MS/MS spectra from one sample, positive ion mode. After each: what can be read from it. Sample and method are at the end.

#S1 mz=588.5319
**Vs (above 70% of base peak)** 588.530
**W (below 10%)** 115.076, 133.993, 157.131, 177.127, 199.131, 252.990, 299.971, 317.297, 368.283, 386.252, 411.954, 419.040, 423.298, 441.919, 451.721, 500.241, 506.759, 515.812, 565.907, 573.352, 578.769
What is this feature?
Composition C36H71NNaO3+; not identified further. Another ion of the same compound would help confirm this. It comes off at 584 s.

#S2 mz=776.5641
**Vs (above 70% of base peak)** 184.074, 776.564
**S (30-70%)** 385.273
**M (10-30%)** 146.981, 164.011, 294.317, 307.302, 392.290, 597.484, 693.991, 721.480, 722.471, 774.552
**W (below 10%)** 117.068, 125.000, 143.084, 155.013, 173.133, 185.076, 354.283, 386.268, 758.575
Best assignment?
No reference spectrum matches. No formula scored well. Low-mass fragments fit 173.133 C13H17+. It comes off at 585 s.

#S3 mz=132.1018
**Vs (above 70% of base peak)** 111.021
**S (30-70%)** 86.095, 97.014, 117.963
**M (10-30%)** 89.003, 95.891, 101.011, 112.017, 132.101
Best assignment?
Likely formula C6H13NO2 ([M+H]+, ion C6H14NO2+). Much of the strong signal is not assigned to this ion. It comes off at 590 s.

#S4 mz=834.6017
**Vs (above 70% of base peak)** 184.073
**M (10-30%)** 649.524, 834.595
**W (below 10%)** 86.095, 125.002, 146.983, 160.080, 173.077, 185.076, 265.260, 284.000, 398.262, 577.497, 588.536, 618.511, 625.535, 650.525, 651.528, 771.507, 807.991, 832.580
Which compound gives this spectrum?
Likely formula C48H84NO8P ([M+H]+, ion C48H85NO8P+). Likely class: Glycerophospholipids. (p = 0.98). It comes off at 591 s.
Peak formulas, by exact mass: 834.595 precursor; 184.073 C5H15NO4P+

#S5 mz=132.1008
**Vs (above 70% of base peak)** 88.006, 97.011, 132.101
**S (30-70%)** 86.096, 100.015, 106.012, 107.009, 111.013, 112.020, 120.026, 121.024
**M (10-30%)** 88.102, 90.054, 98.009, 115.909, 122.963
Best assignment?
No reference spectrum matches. No formula scored well. Losses from the precursor: C3H6 to 90.054, CH2O2 to 86.096. Low-mass fragments fit 86.096 C5H12N+. Possible markers: 86.096 (leucine or isoleucine immonium). It comes off at 595 s.

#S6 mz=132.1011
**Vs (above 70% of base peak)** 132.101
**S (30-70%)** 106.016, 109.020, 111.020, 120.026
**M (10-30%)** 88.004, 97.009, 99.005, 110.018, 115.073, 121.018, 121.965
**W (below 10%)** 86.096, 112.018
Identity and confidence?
Likely formula C6H13NO2 ([M+H]+, ion C6H14NO2+). Much of the strong signal is not assigned to this ion. It comes off at 597 s.

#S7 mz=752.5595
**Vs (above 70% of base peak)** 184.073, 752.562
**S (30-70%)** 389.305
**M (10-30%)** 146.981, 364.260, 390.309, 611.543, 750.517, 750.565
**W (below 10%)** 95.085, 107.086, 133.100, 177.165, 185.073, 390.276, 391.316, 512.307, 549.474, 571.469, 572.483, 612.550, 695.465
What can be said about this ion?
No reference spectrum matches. No formula scored well. Low-mass fragments fit 133.100 C10H13+, 95.085 C7H11+. It comes off at 598 s.

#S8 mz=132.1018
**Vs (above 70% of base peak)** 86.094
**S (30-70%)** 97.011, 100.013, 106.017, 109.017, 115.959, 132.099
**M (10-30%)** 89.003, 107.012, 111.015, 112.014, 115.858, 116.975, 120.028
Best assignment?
Composition C6H14NO2+; not identified further. Much of the strong signal is not assigned to this ion. It comes off at 599 s.

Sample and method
Instrument: maXis
Run details: run type: pooled QC
Dataset: CalTech murine model autism study
